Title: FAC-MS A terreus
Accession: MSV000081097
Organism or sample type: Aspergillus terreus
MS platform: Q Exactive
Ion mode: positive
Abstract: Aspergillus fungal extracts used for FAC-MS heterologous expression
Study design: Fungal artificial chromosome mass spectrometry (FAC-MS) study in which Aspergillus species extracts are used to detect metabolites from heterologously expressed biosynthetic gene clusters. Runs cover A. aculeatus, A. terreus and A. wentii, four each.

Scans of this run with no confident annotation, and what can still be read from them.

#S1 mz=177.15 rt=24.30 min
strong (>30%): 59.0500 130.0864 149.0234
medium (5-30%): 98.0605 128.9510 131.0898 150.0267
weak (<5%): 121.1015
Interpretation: Unknown.

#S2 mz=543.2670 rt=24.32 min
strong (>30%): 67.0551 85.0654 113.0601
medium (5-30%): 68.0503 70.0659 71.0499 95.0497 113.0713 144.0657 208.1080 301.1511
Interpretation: Low-mass fragments fit 144.0657 C6H10NO3+, 113.0713 C5H9N2O+, 113.0601 C6H9O2+, 95.0497 C6H7O+, 85.0654 C5H9O+.

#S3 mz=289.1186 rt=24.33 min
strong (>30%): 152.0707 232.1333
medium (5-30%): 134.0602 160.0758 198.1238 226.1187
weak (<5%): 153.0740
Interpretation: Low-mass fragments fit 160.0758 C10H10NO+, 152.0707 C8H10NO2+.

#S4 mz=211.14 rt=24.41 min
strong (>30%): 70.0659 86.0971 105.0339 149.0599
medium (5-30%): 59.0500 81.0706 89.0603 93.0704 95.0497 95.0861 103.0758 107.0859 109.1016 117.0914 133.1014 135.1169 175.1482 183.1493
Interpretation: Low-mass fragments fit 135.1169 C10H15+.

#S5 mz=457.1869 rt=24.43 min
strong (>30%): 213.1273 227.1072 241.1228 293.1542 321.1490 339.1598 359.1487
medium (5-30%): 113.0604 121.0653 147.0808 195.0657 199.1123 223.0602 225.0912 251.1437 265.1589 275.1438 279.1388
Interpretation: Likely calcium adduct ion: CaC16H35NO11+.

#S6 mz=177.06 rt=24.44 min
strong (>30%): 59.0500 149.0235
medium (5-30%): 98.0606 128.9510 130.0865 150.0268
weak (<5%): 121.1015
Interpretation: Not annotated.

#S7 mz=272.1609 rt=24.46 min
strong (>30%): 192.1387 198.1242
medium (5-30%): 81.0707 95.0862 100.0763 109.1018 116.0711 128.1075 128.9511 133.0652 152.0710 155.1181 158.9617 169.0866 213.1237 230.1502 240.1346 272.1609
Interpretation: Low-mass fragments fit 169.0866 C9H13O3+, 155.1181 C8H15N2O+, 152.0710 C8H10NO2+, 128.1075 C7H14NO+, 116.0711 C5H10NO2+, 109.1018 C8H13+, 100.0763 C5H10NO+.

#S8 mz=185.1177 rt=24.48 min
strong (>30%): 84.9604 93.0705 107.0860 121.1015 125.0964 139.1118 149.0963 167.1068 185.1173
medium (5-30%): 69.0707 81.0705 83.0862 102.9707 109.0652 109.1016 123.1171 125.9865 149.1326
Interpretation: Low-mass fragments fit 139.1118 C9H15O+, 125.0964 C8H13O+, 123.1171 C9H15+, 121.1015 C9H13+, 109.1016 C8H13+, 109.0652 C7H9O+, 107.0860 C8H11+, 93.0705 C7H9+.

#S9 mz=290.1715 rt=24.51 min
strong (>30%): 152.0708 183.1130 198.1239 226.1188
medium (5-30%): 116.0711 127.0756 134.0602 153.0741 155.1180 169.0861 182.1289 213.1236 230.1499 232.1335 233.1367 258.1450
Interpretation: Low-mass fragments fit 155.1180 C8H15N2O+, 152.0708 C8H10NO2+, 127.0756 C7H11O2+, 116.0711 C5H10NO2+.

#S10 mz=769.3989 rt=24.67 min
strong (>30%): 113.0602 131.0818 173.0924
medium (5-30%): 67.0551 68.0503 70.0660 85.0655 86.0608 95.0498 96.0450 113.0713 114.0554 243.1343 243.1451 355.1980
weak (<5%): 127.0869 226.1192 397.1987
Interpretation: Low-mass fragments fit 173.0924 C7H13N2O3+, 131.0818 C5H11N2O2+, 114.0554 C5H8NO2+, 113.0713 C5H9N2O+, 113.0602 C6H9O2+, 96.0450 C5H6NO+, 95.0498 C6H7O+.

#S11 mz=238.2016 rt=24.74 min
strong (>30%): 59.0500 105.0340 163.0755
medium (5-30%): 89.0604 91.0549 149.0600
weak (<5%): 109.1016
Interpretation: Not annotated.

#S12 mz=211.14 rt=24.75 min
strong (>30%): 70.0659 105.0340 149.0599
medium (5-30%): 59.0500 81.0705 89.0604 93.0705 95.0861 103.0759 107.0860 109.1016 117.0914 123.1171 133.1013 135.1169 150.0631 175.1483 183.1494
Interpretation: Low-mass fragments fit 135.1169 C10H15+.

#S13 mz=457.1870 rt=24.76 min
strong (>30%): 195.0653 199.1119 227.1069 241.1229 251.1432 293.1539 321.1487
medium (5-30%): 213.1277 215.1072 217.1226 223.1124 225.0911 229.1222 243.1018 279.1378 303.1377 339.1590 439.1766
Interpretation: Likely calcium adduct ion: CaC16H35NO11+.

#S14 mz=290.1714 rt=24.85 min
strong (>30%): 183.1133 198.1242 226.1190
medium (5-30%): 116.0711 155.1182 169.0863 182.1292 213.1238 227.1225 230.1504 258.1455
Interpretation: Low-mass fragments fit 169.0863 C9H13O3+, 155.1182 C8H15N2O+, 116.0711 C5H10NO2+.

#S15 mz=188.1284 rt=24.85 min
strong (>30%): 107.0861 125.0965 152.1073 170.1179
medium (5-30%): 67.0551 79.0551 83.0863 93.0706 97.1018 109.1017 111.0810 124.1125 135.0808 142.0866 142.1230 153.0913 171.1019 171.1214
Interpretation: Low-mass fragments fit 171.1019 C9H15O3+, 170.1179 C9H16NO2+, 142.1230 C8H16NO+, 142.0866 C7H12NO2+, 125.0965 C8H13O+, 124.1125 C8H14N+, 111.0810 C7H11O+, 109.1017 C8H13+, 97.1018 C7H13+.

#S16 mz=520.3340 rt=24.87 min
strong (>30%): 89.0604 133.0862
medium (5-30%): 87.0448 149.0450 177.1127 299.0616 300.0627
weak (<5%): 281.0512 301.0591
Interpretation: Low-mass fragments fit 149.0450 C5H9O5+, 133.0862 C6H13O3+. Commonly read as 133.0862 (polyethylene glycol unit), though other structures fit.

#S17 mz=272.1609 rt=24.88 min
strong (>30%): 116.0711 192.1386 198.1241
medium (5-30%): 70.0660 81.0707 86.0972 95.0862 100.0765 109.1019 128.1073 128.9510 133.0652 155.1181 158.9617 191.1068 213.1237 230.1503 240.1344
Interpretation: Low-mass fragments fit 155.1181 C8H15N2O+, 128.1073 C7H14NO+, 116.0711 C5H10NO2+, 109.1019 C8H13+.

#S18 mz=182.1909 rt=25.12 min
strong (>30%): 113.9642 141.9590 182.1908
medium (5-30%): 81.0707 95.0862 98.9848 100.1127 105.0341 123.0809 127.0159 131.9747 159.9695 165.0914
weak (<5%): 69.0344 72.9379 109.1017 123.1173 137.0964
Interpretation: Low-mass fragments fit 100.1127 C6H14N+, 95.0862 C7H11+.

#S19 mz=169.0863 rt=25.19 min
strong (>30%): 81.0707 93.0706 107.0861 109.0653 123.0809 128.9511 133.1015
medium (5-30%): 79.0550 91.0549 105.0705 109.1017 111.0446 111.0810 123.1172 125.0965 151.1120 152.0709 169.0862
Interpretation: Low-mass fragments fit 125.0965 C8H13O+, 123.0809 C8H11O+, 111.0810 C7H11O+, 111.0446 C6H7O2+, 109.1017 C8H13+, 109.0653 C7H9O+, 107.0861 C8H11+, 105.0705 C8H9+.

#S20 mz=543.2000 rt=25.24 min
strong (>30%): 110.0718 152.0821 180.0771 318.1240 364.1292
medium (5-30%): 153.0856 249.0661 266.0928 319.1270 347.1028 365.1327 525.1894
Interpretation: Low-mass fragments fit 152.0821 C7H10N3O+, 110.0718 C5H8N3+. Commonly read as 110.0718 (histidine immonium), though other structures fit.

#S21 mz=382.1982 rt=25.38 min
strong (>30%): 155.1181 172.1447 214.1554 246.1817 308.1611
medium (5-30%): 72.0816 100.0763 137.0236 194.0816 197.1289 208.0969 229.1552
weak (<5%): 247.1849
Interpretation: Low-mass fragments fit 172.1447 C8H18N3O+, 155.1181 C8H15N2O+, 100.0763 C5H10NO+.

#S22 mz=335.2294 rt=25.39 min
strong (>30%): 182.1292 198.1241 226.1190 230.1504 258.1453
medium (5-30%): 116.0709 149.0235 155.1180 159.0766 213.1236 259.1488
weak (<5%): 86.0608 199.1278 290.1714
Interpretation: Low-mass fragments fit 159.0766 C6H11N2O3+, 155.1180 C8H15N2O+, 116.0709 C5H10NO2+.

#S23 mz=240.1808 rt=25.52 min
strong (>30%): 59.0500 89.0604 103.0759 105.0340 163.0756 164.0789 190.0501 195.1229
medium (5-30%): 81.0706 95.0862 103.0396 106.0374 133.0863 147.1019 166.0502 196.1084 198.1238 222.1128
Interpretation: No confident match or formula.

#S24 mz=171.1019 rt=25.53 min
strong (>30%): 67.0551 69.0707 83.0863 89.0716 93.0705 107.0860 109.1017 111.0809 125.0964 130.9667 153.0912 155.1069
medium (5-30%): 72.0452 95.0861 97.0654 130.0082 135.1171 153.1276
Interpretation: Low-mass fragments fit 155.1069 C9H15O2+, 125.0964 C8H13O+, 111.0809 C7H11O+, 109.1017 C8H13+, 107.0860 C8H11+, 97.0654 C6H9O+, 95.0861 C7H11+, 93.0705 C7H9+.

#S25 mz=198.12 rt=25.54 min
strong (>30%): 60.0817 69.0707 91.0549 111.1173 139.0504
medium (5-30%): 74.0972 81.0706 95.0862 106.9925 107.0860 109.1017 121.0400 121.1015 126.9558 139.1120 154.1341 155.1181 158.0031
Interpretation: Low-mass fragments fit 121.1015 C9H13+.
